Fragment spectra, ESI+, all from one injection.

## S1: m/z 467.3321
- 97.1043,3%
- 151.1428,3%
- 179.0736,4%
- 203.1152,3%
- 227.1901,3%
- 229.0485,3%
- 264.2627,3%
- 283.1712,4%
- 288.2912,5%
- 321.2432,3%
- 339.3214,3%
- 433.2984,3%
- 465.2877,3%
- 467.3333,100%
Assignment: Tentative composition C25H48NaO6+. This ion alone may not settle the call. Observed at 8.5 min.

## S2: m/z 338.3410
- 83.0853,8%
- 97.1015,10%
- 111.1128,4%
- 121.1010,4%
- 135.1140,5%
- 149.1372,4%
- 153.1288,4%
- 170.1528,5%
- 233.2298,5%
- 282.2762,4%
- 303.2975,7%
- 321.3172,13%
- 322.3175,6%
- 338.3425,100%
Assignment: Ion formula C22H44NO+; adduct and structure open. Observed at 8.4 min.

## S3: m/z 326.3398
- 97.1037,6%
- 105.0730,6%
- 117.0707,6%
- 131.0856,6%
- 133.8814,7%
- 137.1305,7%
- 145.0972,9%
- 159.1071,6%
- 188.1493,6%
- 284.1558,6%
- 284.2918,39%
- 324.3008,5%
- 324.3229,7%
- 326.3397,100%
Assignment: Ion formula C21H44NO+; adduct and structure open. This scan alone may not settle the call. Observed at 8.5 min.

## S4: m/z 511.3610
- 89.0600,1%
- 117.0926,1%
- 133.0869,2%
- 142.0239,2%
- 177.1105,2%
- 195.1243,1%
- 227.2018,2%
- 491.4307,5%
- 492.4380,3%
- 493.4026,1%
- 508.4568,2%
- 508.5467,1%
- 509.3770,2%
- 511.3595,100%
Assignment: Fragments with one fitting formula: 89.0600 C4H9O2+. Observed at 8.5 min.

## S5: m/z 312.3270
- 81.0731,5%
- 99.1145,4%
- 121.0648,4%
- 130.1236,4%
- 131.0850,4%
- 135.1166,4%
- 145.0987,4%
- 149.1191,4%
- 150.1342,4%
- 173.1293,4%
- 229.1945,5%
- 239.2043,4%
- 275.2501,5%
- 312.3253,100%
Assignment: Tentative composition C20H42NO+. This scan alone may not settle the call. Observed at 8.3 min.

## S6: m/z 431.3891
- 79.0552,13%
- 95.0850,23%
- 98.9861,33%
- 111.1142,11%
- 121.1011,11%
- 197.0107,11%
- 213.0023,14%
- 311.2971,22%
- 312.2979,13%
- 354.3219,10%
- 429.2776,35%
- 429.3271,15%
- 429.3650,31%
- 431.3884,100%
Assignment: Tentative composition C29H51O2+. Observed at 8.6 min.

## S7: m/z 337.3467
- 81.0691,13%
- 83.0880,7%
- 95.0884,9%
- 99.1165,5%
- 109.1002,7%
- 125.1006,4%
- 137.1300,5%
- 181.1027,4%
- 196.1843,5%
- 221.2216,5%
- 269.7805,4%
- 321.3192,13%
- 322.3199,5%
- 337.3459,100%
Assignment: Tentative composition C23H45O+. Observed at 8.7 min.

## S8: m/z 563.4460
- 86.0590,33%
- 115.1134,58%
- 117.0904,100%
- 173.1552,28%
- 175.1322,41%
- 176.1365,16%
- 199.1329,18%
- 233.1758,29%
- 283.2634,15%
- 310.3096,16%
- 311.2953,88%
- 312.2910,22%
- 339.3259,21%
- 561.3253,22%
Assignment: Fragments with one fitting formula: 86.0590 C4H8NO+. Observed at 8.6 min.

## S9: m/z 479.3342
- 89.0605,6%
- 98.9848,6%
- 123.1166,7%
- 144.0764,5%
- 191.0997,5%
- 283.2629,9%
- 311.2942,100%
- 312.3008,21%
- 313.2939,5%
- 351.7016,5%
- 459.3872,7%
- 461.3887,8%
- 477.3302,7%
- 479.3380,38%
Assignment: Fragments with one fitting formula: 123.1166 C9H15+, 89.0605 C4H9O2+. Observed at 8.3 min.

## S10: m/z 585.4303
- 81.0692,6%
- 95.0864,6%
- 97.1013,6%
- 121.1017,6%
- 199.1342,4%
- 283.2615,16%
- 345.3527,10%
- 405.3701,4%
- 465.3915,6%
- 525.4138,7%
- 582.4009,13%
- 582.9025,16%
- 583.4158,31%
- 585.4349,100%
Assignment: Fragments with one fitting formula: 121.1017 C9H13+, 97.1013 C7H13+, 81.0692 C6H9+. Observed at 8.5 min.

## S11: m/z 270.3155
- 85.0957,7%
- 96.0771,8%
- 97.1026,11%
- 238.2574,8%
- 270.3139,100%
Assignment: Ion formula C18H40N+; adduct and structure open. This scan alone may not settle the call. Observed at 8.3 min.

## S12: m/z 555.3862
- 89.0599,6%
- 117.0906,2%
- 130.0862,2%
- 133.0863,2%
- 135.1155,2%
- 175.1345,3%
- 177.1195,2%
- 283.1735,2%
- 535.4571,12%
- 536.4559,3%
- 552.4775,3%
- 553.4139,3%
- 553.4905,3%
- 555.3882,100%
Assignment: Ion formula C29H56NaO8+; adduct and structure open. This ion alone may not settle the call. Observed at 8.5 min.

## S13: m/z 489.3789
- 85.1022,7%
- 97.0939,3%
- 133.0853,6%
- 185.1145,3%
- 283.1735,3%
- 309.2757,4%
- 311.2272,13%
- 311.2932,100% (C20H39O2+ (loss of C7H14O5))
- 312.2966,31%
- 339.3321,4%
- 427.3463,4%
- 486.3552,4%
- 487.3415,6%
- 487.4442,3%
Assignment: Ion formula C27H53O7+; adduct and structure open. This scan alone may not settle the call. Observed at 8.5 min.

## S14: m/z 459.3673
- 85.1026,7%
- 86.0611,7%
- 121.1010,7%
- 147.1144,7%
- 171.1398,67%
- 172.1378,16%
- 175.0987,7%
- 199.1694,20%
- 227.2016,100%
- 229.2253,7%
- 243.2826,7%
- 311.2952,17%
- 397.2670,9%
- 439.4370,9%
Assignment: Tentative composition C26H51O6+. This scan alone may not settle the call. Observed at 8.4 min.

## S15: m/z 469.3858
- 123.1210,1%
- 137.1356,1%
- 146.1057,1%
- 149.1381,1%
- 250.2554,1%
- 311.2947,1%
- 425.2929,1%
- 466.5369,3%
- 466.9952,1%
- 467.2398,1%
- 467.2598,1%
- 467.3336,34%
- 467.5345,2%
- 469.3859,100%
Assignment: Tentative composition C26H54NaO5+. This ion alone may not settle the call. Observed at 8.6 min.

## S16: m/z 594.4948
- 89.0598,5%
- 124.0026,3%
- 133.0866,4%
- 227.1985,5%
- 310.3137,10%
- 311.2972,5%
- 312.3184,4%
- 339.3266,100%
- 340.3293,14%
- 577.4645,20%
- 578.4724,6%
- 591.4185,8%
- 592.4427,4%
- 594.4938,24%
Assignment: Ion C32H68NO8+, likely [M+NH4]+ of C32H64O8; structure open. Some main peaks are unassigned, so the spectrum may be mixed. Observed at 8.7 min.

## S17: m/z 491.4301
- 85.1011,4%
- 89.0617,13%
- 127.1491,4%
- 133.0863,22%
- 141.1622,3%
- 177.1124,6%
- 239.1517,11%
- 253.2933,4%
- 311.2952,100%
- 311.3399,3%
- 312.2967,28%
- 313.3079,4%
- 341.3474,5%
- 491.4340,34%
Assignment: Ion formula C28H59O6+; adduct and structure open. This scan alone may not settle the call. Some main peaks are unassigned, so the spectrum may be mixed. Observed at 8.5 min.

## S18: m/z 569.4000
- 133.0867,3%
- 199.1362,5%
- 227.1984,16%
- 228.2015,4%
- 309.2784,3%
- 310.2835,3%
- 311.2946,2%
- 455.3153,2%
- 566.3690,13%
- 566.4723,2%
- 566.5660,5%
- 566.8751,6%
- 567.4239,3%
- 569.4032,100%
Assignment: Tentative composition C30H58NaO8+. This scan alone may not settle the call. Observed at 8.6 min.

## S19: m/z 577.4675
- 86.0606,3%
- 89.0587,5%
- 99.0817,2%
- 117.0542,3%
- 117.0901,6% (C6H13O2+)
- 133.0859,5%
- 177.1113,3%
- 227.2007,23% (C14H27O2+)
- 228.2089,3%
- 334.2403,5%
- 339.3268,100% (C22H43O2+)
- 340.3297,28%
- 575.4041,3%
- 577.4617,6% (C32H65O8+ precursor)
Assignment: Ion C32H65O8+, likely [M+H]+ of C32H64O8; structure open. Observed at 8.7 min.
Structure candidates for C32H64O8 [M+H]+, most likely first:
CCCCCCCCCCCCCCCCCCCC(=O)OCCOCCOCCOCCOCCOCCO (in silico), p=0.21
other, p=0.79

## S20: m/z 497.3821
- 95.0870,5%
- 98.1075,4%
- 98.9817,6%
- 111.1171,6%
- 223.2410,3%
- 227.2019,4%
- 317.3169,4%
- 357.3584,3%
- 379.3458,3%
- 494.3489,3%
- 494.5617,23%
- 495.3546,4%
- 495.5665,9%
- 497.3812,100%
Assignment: Precursor loses C6H12O6 to 317.3169. Fragments with one fitting formula: 111.1171 C8H15+. Observed at 8.6 min.

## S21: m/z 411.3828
- 85.1003,9% (C6H13+)
- 95.0870,7%
- 97.1017,6% (C7H13+)
- 109.1010,100% (C8H13+)
- 111.1165,5% (C8H15+)
- 125.1345,7%
- 127.1117,20% (C8H15O+)
- 129.0910,8% (C7H13O2+)
- 139.1478,6% (C10H19+)
- 190.0780,8%
- 193.1956,8% (C14H25+)
- 351.3670,7%
- 393.3608,10%
- 395.3647,5%
Assignment: Ion C26H51O3+, likely [M+H]+ of C26H50O3; structure open. Observed at 8.4 min.
Structure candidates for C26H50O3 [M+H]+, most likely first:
4-(oxolan-2-yl)butan-2-yl octadecanoate, CCCCCCCCCCCCCCCCCC(=O)OC(C)CCC1CCCO1, p=0.10
other, p=0.90

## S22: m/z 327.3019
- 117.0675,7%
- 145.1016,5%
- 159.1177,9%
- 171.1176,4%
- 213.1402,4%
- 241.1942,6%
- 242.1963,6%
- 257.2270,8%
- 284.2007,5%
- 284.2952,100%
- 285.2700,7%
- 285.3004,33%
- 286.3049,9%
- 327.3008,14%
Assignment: Ranked ion formulas (unconfirmed): C19H39N2O2+ 0.18. Precursor loses HNCO to 284.2952. Observed at 8.5 min.

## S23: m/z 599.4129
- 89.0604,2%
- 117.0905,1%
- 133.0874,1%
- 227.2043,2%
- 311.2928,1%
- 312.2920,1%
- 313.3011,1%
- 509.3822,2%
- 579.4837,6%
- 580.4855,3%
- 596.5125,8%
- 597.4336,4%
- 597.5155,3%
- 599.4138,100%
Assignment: Tentative composition C33H59O9+. This scan alone may not settle the call. Observed at 8.5 min.

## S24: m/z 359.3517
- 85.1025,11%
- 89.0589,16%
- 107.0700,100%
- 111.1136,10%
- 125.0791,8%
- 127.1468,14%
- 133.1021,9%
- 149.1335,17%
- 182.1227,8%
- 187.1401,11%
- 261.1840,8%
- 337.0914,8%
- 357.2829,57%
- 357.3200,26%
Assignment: Tentative composition C22H47O3+. Observed at 8.6 min.

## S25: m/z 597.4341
- 81.0296,1%
- 115.1117,2% (C7H15O+)
- 117.0943,1%
- 173.1536,3% (C10H21O2+)
- 214.1556,1%
- 227.1990,1% (C14H27O2+)
- 231.1987,2%
- 339.3258,9% (C22H43O2+)
- 340.3317,2%
- 577.4622,2%
- 594.4957,2%
- 595.4205,4%
- 595.4986,1%
- 597.4341,100% (C32H62NaO8+ precursor)
Assignment: Tentative composition C32H62NaO8+. This ion alone may not settle the call. Observed at 8.7 min.

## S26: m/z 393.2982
- 83.0844,1% (C6H11+)
- 109.1010,11% (C8H13+)
- 121.1032,1%
- 128.1360,1%
- 137.1338,2%
- 149.0221,7% (C8H5O3+)
- 161.1307,1%
- 163.1458,1%
- 167.0318,2%
- 251.1606,1%
- 279.2117,1% (C21H27+ (loss of C3H14O4))
- 281.1661,2%
- 391.3115,3%
- 393.2978,100% (C24H41O4+ precursor)
Assignment: Ion C24H41O4+, likely [M+H]+ of C24H40O4; structure open. This scan alone may not settle the call. Observed at 8.4 min.
Structure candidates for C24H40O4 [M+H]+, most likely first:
ChenoDeoxyCholic acid, CC(CCC(=O)O)C1CCC2C3C(O)CC4CC(O)CCC4(C)C3CCC12C, p=0.15
other, p=0.85

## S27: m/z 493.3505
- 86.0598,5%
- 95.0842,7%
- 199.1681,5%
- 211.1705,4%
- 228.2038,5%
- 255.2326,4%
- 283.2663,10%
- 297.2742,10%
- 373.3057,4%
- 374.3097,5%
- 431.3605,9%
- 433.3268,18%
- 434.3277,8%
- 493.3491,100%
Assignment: Tentative composition C27H50NaO6+. This scan alone may not settle the call. Observed at 8.3 min.

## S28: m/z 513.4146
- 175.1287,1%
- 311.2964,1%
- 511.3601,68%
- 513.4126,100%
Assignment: Tentative composition C28H58NaO6+. This ion alone may not settle the call. Observed at 8.5 min.

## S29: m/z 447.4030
- 85.1015,17% (C6H13+)
- 89.0598,47%
- 93.0716,6%
- 111.1156,7% (C8H15+)
- 133.0863,18%
- 177.1119,14%
- 195.0877,6%
- 195.1216,53% (C8H19O5+)
- 205.1194,10%
- 311.2962,28%
- 312.2029,6%
- 312.2938,14%
- 445.2351,12%
- 447.4041,100% (C26H55O5+ precursor)
Assignment: Ion C26H55O5+, likely [M+H]+ of C26H54O5; structure open. This scan alone may not settle the call. Observed at 8.5 min.
Structure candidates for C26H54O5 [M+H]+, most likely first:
2-[2-[2-(2-octadecoxyethoxy)ethoxy]ethoxy]ethanol, CCCCCCCCCCCCCCCCCCOCCOCCOCCOCCO, p=0.24
1-[2-[2-[2-(2-octoxyethoxy)ethoxy]ethoxy]ethoxy]decane, CCCCCCCCCCOCCOCCOCCOCCOCCCCCCCC, p=0.03
other, p=0.73

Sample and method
Organism or sample type: Homo sapiens
MS platform: maXis
Study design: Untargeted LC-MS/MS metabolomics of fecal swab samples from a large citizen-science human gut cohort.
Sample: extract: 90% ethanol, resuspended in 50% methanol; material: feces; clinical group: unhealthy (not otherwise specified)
Dataset: AmericanGut3K dataset
